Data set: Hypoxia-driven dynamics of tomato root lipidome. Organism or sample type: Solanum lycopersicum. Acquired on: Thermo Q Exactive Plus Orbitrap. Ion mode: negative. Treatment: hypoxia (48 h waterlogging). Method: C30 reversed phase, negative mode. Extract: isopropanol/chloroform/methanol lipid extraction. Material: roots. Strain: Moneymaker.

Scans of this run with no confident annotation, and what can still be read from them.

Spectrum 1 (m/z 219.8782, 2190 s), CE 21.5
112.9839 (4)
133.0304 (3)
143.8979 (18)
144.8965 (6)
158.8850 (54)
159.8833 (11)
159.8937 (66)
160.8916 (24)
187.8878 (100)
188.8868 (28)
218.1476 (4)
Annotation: Reads as inorganic or metal-containing ion.

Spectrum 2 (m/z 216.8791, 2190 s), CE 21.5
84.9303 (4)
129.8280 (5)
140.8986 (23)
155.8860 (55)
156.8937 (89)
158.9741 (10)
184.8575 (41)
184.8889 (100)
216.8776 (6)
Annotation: Reads as inorganic or metal-containing ion.

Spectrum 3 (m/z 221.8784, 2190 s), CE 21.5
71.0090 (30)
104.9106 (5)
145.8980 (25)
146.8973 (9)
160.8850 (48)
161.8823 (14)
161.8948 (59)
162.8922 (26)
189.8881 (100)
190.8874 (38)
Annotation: Reads as inorganic or metal-containing ion.

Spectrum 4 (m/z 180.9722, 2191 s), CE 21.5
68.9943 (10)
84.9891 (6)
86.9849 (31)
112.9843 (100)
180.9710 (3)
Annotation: Reads as inorganic or metal-containing ion.

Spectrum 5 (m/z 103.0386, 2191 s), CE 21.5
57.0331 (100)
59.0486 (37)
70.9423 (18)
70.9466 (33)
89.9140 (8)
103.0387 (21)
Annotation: Losses from the precursor: CO2 to 59.0486, CH2O2 to 57.0331.

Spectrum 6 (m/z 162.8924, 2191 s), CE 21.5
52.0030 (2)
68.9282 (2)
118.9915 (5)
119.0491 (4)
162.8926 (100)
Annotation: Reads as inorganic or metal-containing ion. A better scan would help confirm this.

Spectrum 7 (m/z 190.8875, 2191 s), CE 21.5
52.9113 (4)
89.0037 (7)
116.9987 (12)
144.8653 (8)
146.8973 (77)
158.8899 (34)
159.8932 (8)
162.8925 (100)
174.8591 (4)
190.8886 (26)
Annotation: Reads as inorganic or metal-containing ion.

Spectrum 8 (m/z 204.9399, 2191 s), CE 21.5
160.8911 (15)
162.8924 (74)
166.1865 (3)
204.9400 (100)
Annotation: Reads as inorganic or metal-containing ion. A better scan would help confirm this.
